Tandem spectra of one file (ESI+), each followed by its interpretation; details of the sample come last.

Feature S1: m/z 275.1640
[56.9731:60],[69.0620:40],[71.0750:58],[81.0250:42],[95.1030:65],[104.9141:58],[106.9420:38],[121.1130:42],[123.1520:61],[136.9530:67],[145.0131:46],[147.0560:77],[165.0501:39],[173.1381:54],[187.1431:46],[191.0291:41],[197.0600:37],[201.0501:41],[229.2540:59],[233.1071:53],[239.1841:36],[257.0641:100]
No formula scored well. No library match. tR 57.5 min.

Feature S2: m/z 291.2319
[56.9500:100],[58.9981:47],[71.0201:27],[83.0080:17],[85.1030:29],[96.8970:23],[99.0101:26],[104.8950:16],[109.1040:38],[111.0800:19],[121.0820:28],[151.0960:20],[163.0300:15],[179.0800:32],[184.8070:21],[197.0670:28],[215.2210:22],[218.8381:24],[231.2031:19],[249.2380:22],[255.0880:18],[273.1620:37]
Ion formula probably C19H31O2+. Much of the strong signal is not assigned to this ion. tR 57.5 min.

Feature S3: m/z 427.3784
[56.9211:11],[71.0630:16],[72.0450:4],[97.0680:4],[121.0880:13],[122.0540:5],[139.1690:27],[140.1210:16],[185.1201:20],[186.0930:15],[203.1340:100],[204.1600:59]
Ion formula C26H51O4+; adduct and structure open. A better scan would help confirm this. Much of the strong signal is not assigned to this ion. tR 57.5 min.

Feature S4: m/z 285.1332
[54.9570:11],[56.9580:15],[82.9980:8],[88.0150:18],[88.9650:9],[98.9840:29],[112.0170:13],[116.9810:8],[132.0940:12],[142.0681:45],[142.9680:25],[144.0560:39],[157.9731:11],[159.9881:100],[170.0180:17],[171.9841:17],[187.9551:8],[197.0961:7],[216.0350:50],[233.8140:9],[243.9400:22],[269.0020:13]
Ion formula probably C14H21O6+. This ion alone may not settle the call. Much of the strong signal is not assigned to this ion. tR 57.5 min.

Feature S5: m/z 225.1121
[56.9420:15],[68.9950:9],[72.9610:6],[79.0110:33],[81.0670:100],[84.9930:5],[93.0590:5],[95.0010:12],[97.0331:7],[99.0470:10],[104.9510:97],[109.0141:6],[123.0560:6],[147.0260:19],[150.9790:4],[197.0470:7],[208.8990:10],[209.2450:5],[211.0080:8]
Ion formula C12H17O4+; adduct and structure open. A better scan would help confirm this. tR 57.5 min.

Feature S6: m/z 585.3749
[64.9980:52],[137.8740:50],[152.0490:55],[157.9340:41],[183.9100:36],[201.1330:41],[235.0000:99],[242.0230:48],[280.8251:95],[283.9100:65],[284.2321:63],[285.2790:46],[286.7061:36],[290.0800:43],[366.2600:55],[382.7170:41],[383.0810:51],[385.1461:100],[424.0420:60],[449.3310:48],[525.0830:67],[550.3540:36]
No formula scored well. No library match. tR 57.5 min.

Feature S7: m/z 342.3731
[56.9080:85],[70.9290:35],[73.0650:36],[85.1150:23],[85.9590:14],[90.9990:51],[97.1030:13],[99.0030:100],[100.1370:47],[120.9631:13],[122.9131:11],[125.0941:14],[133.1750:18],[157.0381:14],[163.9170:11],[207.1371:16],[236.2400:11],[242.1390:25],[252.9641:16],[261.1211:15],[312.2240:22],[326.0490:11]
No formula scored well. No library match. tR 57.5 min.

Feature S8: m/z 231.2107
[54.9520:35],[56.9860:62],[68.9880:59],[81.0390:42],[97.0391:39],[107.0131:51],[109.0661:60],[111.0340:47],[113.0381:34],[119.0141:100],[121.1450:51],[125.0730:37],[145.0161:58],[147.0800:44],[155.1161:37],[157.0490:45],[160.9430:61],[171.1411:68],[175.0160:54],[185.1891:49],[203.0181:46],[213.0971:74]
No formula scored well. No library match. tR 57.5 min.

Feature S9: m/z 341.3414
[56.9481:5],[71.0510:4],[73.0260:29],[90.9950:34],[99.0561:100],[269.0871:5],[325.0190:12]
Ion formula probably C22H45O2+. Much of the strong signal is not assigned to this ion. tR 57.5 min.

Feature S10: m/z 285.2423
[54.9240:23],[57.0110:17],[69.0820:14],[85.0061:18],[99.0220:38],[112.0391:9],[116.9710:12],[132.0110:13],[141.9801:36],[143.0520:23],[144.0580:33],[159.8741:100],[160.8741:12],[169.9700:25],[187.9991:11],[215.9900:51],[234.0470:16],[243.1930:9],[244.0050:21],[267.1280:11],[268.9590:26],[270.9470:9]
No formula scored well. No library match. tR 57.5 min.

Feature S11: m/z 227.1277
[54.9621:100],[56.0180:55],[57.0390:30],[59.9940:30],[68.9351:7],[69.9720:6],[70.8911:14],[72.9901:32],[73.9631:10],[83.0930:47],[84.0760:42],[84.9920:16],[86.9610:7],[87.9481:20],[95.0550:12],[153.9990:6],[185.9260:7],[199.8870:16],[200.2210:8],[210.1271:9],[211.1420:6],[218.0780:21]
Ion formula C12H19O4+; adduct and structure open. A better scan would help confirm this. Much of the strong signal is not assigned to this ion. tR 57.5 min.

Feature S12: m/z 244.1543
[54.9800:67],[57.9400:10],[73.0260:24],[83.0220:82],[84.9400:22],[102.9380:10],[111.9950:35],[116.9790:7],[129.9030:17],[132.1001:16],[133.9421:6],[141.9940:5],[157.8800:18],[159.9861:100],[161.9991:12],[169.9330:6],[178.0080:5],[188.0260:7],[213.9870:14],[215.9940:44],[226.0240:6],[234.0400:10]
Ion formula probably C12H22NO4+. Much of the strong signal is not assigned to this ion. tR 57.5 min.

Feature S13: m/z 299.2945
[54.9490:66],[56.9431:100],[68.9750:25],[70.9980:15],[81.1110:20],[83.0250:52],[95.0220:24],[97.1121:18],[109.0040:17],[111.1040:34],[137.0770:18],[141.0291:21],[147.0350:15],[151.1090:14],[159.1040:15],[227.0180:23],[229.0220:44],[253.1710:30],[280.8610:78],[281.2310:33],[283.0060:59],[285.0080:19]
Ion formula probably C19H39O2+. tR 57.5 min.

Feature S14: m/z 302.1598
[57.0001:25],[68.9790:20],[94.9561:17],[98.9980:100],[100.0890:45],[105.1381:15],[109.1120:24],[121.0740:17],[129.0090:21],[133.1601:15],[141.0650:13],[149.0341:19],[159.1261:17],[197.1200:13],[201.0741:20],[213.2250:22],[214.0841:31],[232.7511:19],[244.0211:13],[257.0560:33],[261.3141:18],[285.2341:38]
Ion formula C14H24NO6+; adduct and structure open. A better scan would help confirm this. Much of the strong signal is not assigned to this ion. tR 57.5 min.

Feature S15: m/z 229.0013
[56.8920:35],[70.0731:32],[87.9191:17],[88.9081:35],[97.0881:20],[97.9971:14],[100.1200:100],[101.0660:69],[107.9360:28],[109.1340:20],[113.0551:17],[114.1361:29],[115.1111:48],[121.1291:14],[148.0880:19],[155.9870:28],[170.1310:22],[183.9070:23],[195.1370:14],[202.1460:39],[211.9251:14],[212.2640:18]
No formula scored well. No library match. tR 57.5 min.

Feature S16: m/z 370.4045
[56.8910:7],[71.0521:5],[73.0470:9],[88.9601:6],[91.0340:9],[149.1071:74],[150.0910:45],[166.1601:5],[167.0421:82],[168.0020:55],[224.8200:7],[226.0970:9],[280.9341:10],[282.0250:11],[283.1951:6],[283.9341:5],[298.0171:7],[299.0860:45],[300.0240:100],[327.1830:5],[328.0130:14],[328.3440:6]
No formula scored well. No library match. tR 57.5 min.

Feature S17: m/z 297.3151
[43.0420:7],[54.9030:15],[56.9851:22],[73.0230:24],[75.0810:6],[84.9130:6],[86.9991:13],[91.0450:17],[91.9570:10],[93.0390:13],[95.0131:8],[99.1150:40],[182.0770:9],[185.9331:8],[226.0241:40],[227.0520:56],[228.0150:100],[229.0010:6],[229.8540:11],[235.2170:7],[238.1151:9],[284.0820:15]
No formula scored well. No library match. tR 57.5 min.

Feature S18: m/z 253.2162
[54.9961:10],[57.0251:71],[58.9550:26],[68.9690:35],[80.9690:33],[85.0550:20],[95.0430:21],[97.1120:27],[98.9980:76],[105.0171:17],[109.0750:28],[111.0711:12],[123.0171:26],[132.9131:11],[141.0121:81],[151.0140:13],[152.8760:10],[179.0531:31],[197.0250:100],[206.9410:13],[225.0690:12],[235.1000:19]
No formula scored well. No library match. tR 57.5 min.

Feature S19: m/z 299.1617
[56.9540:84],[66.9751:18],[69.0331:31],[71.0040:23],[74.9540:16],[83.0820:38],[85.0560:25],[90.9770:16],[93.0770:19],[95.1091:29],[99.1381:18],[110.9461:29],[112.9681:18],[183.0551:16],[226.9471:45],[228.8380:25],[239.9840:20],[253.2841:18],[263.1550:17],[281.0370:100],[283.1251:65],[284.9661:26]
Ion formula probably C17H24NaO3+. This ion alone may not settle the call. tR 57.5 min.

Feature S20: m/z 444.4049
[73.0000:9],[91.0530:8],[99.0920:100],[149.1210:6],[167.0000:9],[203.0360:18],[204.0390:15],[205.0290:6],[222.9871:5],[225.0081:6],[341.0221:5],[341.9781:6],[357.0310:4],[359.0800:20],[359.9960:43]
Ion formula C26H54NO4+; adduct and structure open. A better scan would help confirm this. Much of the strong signal is not assigned to this ion. tR 57.5 min.

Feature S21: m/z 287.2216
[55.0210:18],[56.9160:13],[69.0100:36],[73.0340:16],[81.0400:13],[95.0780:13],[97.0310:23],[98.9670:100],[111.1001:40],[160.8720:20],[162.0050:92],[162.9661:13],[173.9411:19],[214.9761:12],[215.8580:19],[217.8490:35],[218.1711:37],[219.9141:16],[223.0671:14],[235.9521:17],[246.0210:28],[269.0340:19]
Ion formula probably C16H31O4+. Much of the strong signal is not assigned to this ion. tR 57.5 min.

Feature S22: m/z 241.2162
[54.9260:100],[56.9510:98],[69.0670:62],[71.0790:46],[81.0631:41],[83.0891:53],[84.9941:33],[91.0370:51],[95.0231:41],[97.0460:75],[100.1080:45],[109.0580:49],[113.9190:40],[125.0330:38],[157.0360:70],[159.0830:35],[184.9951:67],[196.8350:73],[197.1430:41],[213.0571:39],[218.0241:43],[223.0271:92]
Ion formula probably C15H29O2+. Much of the strong signal is not assigned to this ion. tR 57.5 min.

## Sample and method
Species: Homo sapiens
MS platform: Orbitrap Eclipse
Sample: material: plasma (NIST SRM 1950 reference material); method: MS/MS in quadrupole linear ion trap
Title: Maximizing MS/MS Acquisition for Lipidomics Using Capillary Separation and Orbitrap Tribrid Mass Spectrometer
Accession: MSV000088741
